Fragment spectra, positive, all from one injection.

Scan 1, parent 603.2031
181.0462 18 "C7H10NaO4+"
182.0517 13
185.0799 8 "C9H13O4+"
205.0899 13
227.0596 15
235.0956 8
245.0652 24 "C10H13O7+"
255.0671 6
255.0872 10 "C12H15O6+"
263.0820 11
265.1048 15
279.1524 9
281.1842 6
307.1086 7
307.1443 12
330.1054 7
343.1119 8 "C17H20NaO6+"
415.1615 65 "C19H27O10+"
416.1675 14
445.1840 6
584.3412 7
603.2043 100 "C28H36NaO13+ precursor"
ID: Tentative composition C28H36NaO13+. It comes off at 3.1 min.

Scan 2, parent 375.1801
95.0847 4 "C7H11+"
97.1028 6
109.1020 11 "C8H13+"
119.0894 4
123.0772 5
135.1191 14
143.1038 4
145.0509 5
168.1082 5
171.1023 25 "C9H15O3+"
175.1523 11
177.0886 5
179.0714 5 "C10H11O3+"
187.0775 4
189.1119 100 "C9H17O4+"
193.0864 10 "C11H13O3+"
193.1564 14
194.1597 5
211.1687 78 "C13H23O2+"
212.1679 12
221.1165 5 "C13H17O3+"
373.2328 6
ID: Ion C21H27O6+, likely [M+H]+ of C21H26O6; structure open. This scan alone may not settle the call. It comes off at 3.1 min.

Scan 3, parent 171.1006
79.0505 5
81.0719 5
83.0455 5
83.0840 5
85.0296 3
93.0681 17
97.1000 78 "C7H13+"
98.1038 8
107.0844 25 "C8H11+"
108.0883 8
111.0778 9
113.0548 4
119.0804 5
125.0958 100 "C8H13O+"
126.0960 23
135.0787 6
137.0979 5
143.1060 12 "C8H15O2+"
153.0875 11
154.0903 3
155.1040 15
171.0981 20
ID: Ion formula C9H15O3+; adduct and structure open. This scan alone may not settle the call. It comes off at 3.1 min.

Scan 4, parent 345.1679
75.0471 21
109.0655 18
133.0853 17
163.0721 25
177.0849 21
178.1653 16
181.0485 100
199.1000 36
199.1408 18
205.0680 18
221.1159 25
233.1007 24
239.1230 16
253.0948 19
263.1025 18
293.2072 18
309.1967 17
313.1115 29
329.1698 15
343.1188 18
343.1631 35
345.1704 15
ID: Ion formula C20H25O5+; adduct and structure open. This scan alone may not settle the call. Much of the strong signal is not assigned to this ion. It comes off at 3.1 min.

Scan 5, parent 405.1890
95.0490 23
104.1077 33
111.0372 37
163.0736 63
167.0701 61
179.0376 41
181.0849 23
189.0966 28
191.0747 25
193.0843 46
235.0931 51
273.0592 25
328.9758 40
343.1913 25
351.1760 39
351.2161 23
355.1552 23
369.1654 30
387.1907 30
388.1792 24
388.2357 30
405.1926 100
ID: Tentative composition C22H29O7+. Much of the strong signal is not assigned to this ion. It comes off at 3.1 min.

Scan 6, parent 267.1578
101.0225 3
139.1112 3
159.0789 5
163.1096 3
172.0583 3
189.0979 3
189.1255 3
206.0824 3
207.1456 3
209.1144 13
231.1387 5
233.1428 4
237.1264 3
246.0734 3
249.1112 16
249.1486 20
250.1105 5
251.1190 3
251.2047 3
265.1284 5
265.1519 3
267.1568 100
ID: Ion C15H23O4+, likely [M+H]+ of C15H22O4; structure open. It comes off at 3.1 min.

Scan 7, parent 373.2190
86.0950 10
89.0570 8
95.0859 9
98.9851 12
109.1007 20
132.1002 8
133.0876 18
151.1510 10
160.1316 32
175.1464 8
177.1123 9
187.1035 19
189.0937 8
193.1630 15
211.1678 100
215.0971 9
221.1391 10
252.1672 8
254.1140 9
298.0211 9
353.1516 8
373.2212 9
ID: Precursor loses C6H10O5 to 211.1678. By mass alone: 109.1007 C8H13+, 95.0859 C7H11+, 86.0950 C5H12N+. It comes off at 3.1 min.

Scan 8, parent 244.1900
95.0831 7
121.0645 9 "C8H9O+"
137.1303 11
142.1199 9
149.1280 11
155.1280 4
159.0975 12
165.1660 16
173.0894 12
181.1586 9 "C12H21O+"
182.1247 14
198.1845 100 "C12H24NO+"
199.1920 17
209.1113 10
225.1469 8
225.2177 5
227.1244 13
228.0957 2
244.1881 94 "C13H26NO3+ precursor"
ID: Ion C13H26NO3+, likely [M+H]+ of C13H25NO3; structure open. It comes off at 3.1 min.
Ranked candidates: Fresh decan-2-one, CC1CCC(C(C)C)C2(C1)OC(=O)C(C)O2 as [M+NH4]+: 0.09 | [1-(methylamino)-1-oxoundecan-5-yl] formate, CCCCCCC(CCCC(=O)NC)OC=O as [M+H]+: 0.03 | something else: 0.88

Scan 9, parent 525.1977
155.0662 4
163.0736 2
181.0487 100 "C9H9O4+"
182.0523 8
199.0613 14 "C9H11O5+"
209.0795 6 "C11H13O4+"
241.0681 3
267.1531 3
269.1172 3
273.1075 2
283.1502 3
297.1678 3
298.2053 3
299.0946 2
301.0997 5
310.1685 3
325.0892 5 "C15H17O8+"
343.1020 23 "C15H19O9+"
344.1120 4
473.2492 3
523.1769 3
523.2659 3
ID: Ion C25H33O12+, likely [M+H]+ of C25H32O12; structure open. It comes off at 3.1 min.
Ranked candidates for C25H32O12 [M+H]+: COc1cc(C(=O)OCC2OC(Oc3cc(C)c(O)cc3C(C)CO)C(O)C(O)C2O)cc(OC)c1O (in silico): 0.08 | COc1cc(CCCO)ccc1OC1OC(COC(=O)c2cc(OC)c(O)c(OC)c2)C(O)C(O)C1O (in silico): 0.05 | something else: 0.87

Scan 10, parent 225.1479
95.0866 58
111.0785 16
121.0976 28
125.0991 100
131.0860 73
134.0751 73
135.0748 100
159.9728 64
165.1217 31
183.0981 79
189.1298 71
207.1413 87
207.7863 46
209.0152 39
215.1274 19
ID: By mass alone: 95.0866 C7H11+. It comes off at 3.2 min.

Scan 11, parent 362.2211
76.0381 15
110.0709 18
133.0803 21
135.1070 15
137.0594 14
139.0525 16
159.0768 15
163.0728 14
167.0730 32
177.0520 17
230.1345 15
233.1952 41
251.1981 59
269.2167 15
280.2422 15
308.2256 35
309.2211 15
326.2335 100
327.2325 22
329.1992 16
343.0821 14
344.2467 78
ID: By mass alone: 76.0381 C2H6NO2+. It comes off at 3.2 min.

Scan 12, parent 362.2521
86.0972 6 "C5H12N+"
89.0579 11
133.0994 5
145.0985 4
147.1096 4
161.0597 5 "C10H9O2+"
162.0643 5
167.0699 7 "C9H11O3+"
175.0943 4
177.1110 6 "C8H17O4+"
183.1326 3
189.0902 5 "C12H13O2+"
221.1371 5 "C10H21O5+"
230.1387 4 "C11H20NO4+"
233.1888 9 "C16H25O+"
251.1964 10
308.2205 26 "C18H30NO3+"
309.2187 6
326.2310 100 "C18H32NO4+"
327.2276 18
344.2459 10
354.6968 3
ID: Tentative composition C18H36NO6+. It comes off at 3.2 min.

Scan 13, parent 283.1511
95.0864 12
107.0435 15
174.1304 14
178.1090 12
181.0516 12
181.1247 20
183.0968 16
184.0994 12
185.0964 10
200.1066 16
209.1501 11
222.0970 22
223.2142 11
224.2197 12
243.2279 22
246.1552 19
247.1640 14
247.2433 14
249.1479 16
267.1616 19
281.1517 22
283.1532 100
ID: Tentative composition C15H23O5+. This scan alone may not settle the call. Much of the strong signal is not assigned to this ion. It comes off at 3.2 min.

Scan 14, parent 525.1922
137.0591 4 "C8H9O2+"
157.0965 3
181.0481 100 "C9H9O4+"
182.0538 9
199.0581 6
205.0852 3
207.1013 3
265.1370 3
267.1502 4
273.1200 4
283.1484 4 "C22H19+"
284.1265 4
297.1319 4
301.1035 6
323.1611 4
325.0929 11 "C15H17O8+"
330.1642 3
343.1104 15
361.1719 4
365.1956 3
424.9810 3
523.2553 5
ID: Tentative composition C25H33O12+. This scan alone may not settle the call. It comes off at 3.2 min.

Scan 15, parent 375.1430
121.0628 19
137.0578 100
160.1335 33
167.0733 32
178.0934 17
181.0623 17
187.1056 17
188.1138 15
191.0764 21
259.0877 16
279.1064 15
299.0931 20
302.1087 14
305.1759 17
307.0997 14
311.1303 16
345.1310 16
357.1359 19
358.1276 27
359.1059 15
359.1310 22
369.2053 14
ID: Ion formula C20H23O7+; adduct and structure open. This scan alone may not settle the call. Much of the strong signal is not assigned to this ion. It comes off at 3.2 min.

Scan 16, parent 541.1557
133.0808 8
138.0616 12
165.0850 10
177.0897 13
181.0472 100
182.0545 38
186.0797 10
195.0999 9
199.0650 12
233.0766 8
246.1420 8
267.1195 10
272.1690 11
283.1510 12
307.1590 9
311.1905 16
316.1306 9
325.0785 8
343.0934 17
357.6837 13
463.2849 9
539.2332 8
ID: Tentative composition C24H29O14+. This scan alone may not settle the call. Much of the strong signal is not assigned to this ion. It comes off at 3.2 min.

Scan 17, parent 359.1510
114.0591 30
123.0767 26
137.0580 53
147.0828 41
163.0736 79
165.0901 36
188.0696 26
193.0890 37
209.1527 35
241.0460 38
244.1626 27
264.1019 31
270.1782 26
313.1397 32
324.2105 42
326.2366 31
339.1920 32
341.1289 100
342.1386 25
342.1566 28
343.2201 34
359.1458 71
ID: Tentative composition C20H23O6+. This scan alone may not settle the call. Much of the strong signal is not assigned to this ion. It comes off at 3.2 min.

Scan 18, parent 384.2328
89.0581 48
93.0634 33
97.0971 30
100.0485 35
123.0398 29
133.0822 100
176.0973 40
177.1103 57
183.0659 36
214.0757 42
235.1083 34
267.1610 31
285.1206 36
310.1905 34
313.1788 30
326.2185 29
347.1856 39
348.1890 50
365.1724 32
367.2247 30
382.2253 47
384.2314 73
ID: Tentative composition C18H35NNaO6+. Another ion of the same compound would help confirm this. Much of the strong signal is not assigned to this ion. It comes off at 3.2 min.

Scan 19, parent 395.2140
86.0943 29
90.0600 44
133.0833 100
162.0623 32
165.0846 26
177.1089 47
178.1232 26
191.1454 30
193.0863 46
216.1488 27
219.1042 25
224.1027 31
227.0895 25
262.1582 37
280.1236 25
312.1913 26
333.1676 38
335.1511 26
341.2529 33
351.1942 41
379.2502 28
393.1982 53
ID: No confident match or formula. It comes off at 3.2 min.

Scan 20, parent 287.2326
113.0618 2
127.1069 2
184.1689 100 "C11H22NO+"
185.1708 10
287.2318 12 "C15H31N2O3+ precursor"
ID: Likely carboxymethyl-dimethyl-[3-(octanoylamino)propyl]azanium, CCCCCCCC(=O)NCCC[N+](C)(C)CC(=O)[O-] (C15H30N2O3, [M+H]+). This scan alone may not settle the call. It comes off at 3.2 min.
Ranked candidates for C15H30N2O3 [M+H]+: carboxymethyl-dimethyl-[3-(octanoylamino)propyl]azanium, CCCCCCCC(=O)NCCC[N+](C)(C)CC(=O)[O-]: 0.72 | something else: 0.28

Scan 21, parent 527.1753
181.0483 100 "C9H9O4+"
182.0521 9
185.0805 26 "C9H13O4+"
199.0597 12 "C9H11O5+"
200.0654 2
325.0925 6 "C15H17O8+"
343.1009 19 "C15H19O9+"
344.1058 4
ID: Tentatively COc1cc(C(=O)OCC2OC(Oc3cc(OC)c(OC)c(OC)c3)C(O)C(O)C2O)cc(OC)c1O or a related isomer (C24H30O13, [M+H]+). It comes off at 3.2 min.
Ranked candidates for C24H30O13 [M+H]+: COc1cc(C(=O)OCC2OC(Oc3cc(OC)c(OC)c(OC)c3)C(O)C(O)C2O)cc(OC)c1O: 0.12 | COc1cc(OC)c(OC2OC(COC(=O)c3cc(OC)c(O)c(OC)c3)C(O)C(O)C2O)c(OC)c1 (in silico): 0.04 | something else: 0.84

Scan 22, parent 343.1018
99.0472 5
105.0307 6
123.0792 5 "C8H11O+"
137.0602 19 "C8H9O2+"
151.0738 6 "C9H11O2+"
163.0754 27 "C10H11O2+"
181.0484 100 "C9H9O4+"
182.0544 14
200.1006 4
222.1252 4
239.1080 4
245.0813 4 "C14H13O4+"
249.1487 5
295.1362 13
307.1500 4
324.2122 5
325.0882 26
325.2002 4
326.1569 4
327.1586 21
341.1953 6
343.1013 30 "C15H19O9+ precursor"
ID: Tentative composition C15H19O9+. It comes off at 3.2 min.

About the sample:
Species: Homo sapiens
MS platform: maXis
Preparation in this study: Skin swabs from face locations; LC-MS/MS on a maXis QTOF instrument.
Time: day 1, 4 hours after first use
Treatment: Colgate facial cleanser
Material: facial skin swab
Study: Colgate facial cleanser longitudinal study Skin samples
